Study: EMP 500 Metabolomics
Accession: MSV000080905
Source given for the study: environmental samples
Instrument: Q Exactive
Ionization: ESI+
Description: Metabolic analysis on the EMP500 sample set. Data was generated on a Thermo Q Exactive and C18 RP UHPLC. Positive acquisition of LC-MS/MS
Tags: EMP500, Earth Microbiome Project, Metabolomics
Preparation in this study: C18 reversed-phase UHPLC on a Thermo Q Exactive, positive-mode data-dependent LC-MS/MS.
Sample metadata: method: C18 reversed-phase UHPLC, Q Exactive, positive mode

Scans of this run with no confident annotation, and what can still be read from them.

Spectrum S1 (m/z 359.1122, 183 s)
81.0700 = 17 C6H9+
93.0699 = 12 C7H9+
95.0855 = 24 C7H11+
107.0855 = 16 C8H11+
109.1011 = 12 C8H13+
123.0805 = 11 C8H11O+
125.0962 = 21 C8H13O+
153.0910 = 14 C9H13O2+
329.0648 = 17 C17H13O7+ loss of C2H6
359.1126 = 100 C19H19O7+ (precursor)
Result: C19H19O7+; most likely C19H18O7 as [M+H]+. No structure assigned. Class: Flavonoids. This scan alone may not settle the call.
Candidates for C19H18O7 [M+H]+, with the chance of each: COc1cc(-c2cc(=O)c3c(O)c(C)c(O)cc3o2)cc(OC)c1OC, p=4% | COc1cc(OC)cc(-c2oc3cc(OC)cc(OC)c3c(=O)c2O)c1, p=3% | 3'-Hydroxy-4',5',7,8-tetramethoxyflavone, COc1cc(-c2cc(=O)c3ccc(OC)c(OC)c3o2)cc(O)c1OC, p=3% | something else, p=90%

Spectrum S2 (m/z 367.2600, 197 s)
70.0653 = 55 C4H8N+
71.0494 = 37 C4H7O+
81.0700 = 45 C6H9+
93.0699 = 42 C7H9+
95.0854 = 37 C7H11+
99.0440 = 100 C5H7O2+
107.0855 = 49 C8H11+
125.0959 = 38 C8H13O+
283.2004 = 36 C15H27N2O3+ loss of C5H8O
349.2854 = 58
Result: Ion formula probably C20H35N2O4+. This ion alone may not settle the call.

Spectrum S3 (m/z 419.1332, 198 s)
81.0700 = 24 C6H9+
83.0856 = 42 C6H11+
111.0805 = 36 C7H11O+
125.0960 = 48 C8H13O+
143.0703 = 31 C7H11O3+
189.1121 = 24 C9H17O4+
213.1120 = 41 C11H17O4+
389.0867 = 69 C19H17O9+ loss of C2H6
401.2157 = 33
419.1342 = 100 C21H23O9+ (precursor)
Result: Ion formula probably C21H23O9+.

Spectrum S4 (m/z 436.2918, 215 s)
81.0699 = 34 C6H9+
95.0855 = 35 C7H11+
97.1011 = 52 C7H13+
107.0855 = 41 C8H11+
125.0960 = 100 C8H13O+
189.1122 = 34 C9H17O4+
203.1272 = 41 C10H19O4+
217.1430 = 41 C11H21O4+
259.1528 = 46 C13H23O5+
401.2542 = 83 C21H37O7+ loss of H2O + NH3
Result: Ion formula probably C21H42NO8+.

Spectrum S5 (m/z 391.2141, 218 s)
67.0546 = 21 C5H7+
71.0858 = 22 C5H11+
81.0700 = 31 C6H9+
93.0699 = 28 C7H9+
95.0855 = 26 C7H11+
107.0855 = 25 C8H11+
109.1012 = 30 C8H13+
149.0233 = 100 C8H5O3+
155.1066 = 21 C9H15O2+
277.2158 = 25 C18H29O2+
Result: Ion formula probably C19H35O6S+. This ion alone may not settle the call.

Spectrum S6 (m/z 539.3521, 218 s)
81.0700 = 44 C6H9+
107.0855 = 36 C8H11+
109.1011 = 37 C8H13+
126.0219 = 100 C2H8NO3S+
131.0855 = 44 C10H11+
157.1011 = 35 C12H13+
159.1167 = 43 C12H15+
199.1479 = 42 C15H19+
379.2992 = 45
504.3138 = 85 C29H46NO4S+ loss of H2O + NH3
Result: Ion formula probably C29H51N2O5S+. This ion alone may not settle the call.

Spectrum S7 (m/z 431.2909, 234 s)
70.0655 = 100 C4H8N+
89.0597 = 24
93.0699 = 41 C7H9+
119.0855 = 16 C9H11+
121.1012 = 20 C9H13+
133.0860 = 15
149.0962 = 63 C10H13O+
220.1698 = 28 C14H22NO+
263.1753 = 30 C15H23N2O2+
431.2907 = 23 C25H39N2O4+ (precursor)
Result: Ion formula probably C25H39N2O4+.

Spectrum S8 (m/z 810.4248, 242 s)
95.0855 = 66 C7H11+
109.1012 = 48 C8H13+
149.1326 = 43 C11H17+
189.1637 = 56 C14H21+
191.1793 = 100 C14H23+
201.1636 = 65 C15H21+
203.1794 = 75 C15H23+
205.1951 = 88 C15H25+
247.1692 = 40 C16H23O2+
439.3571 = 60 C30H47O2+
Result: C41H64NO15+; most likely C41H60O15 as [M+NH4]+. No structure assigned.
Candidates for C41H60O15 [M+NH4]+, with the chance of each: Betavulgaroside II, CC1(C)CCC2(C(=O)O)CCC3(C)C(=CCC4C5(C)CCC(OC6OC(C(=O)O)C7OC(O)(C(=O)O)C(OCC(=O)O)OC7C6O)C(C)(C)C5CCC43C)C2C1, p=19% | CC1(C)CCC2(C(=O)OC3OC(C(=O)O)C(O)C(O)C3O)CCC3(C)C(=CCC4C5(C)CCC(OC6OC(C(=O)O)C(=O)OC6O)C(C)(C)C5CCC43C)C2C1 (in silico), p=4% | something else, p=77%

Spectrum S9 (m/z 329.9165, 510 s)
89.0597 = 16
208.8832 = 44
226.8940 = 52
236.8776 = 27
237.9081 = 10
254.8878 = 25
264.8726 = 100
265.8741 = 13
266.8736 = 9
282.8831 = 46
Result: Likely inorganic or metal-containing ion.

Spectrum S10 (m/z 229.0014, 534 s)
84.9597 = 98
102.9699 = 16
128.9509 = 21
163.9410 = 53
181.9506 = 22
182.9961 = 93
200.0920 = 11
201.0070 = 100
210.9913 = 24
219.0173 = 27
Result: Probably not a sample metabolite as such: calcium adduct ion, CaC7H9O6+.
